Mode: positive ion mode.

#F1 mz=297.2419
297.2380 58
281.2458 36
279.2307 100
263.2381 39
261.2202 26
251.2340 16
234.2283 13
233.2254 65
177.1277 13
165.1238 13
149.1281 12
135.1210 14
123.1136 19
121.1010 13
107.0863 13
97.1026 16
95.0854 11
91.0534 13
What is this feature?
Mass differences fit H2O to 279.2307, 2 H2O to 261.2202, CH2O2 + H2O to 233.2254. Formula candidates: C18H33O3+ 0.92. Assuming C18H33O3+: fragments: 279.2307 C18H31O2+, 261.2202 C18H29O+, 233.2254 C17H29+, 121.1010 C9H13+, 107.0863 C8H11+, 95.0854 C7H11+, 91.0534 C7H7+. tR 390 s.

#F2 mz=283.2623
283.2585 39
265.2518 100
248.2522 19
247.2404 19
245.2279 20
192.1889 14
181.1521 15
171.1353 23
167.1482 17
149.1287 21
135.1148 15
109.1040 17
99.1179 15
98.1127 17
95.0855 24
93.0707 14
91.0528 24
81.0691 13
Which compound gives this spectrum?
Composition C18H35O2+; not identified further. Possibly formed in the source. tR 390 s.

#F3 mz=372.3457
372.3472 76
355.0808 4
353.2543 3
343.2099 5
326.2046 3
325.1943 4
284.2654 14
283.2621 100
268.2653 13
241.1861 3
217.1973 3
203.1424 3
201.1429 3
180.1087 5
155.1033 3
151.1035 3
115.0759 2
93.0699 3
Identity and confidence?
Ion formula probably C22H46NO3+. This scan alone may not settle the call. tR 390 s.
Peak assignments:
283.2621: C18H35O2+ (loss of C4H11NO)
372.3472: precursor

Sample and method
Species: Homo sapiens
MS platform: maXis
Preparation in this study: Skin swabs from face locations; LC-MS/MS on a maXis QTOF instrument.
Sample metadata: time: day 1, 24 hours after first use; treatment: Colgate facial cleanser; material: facial skin swab
Title: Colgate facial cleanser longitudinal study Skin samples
Keywords: Facial cleanser, skin, temporal
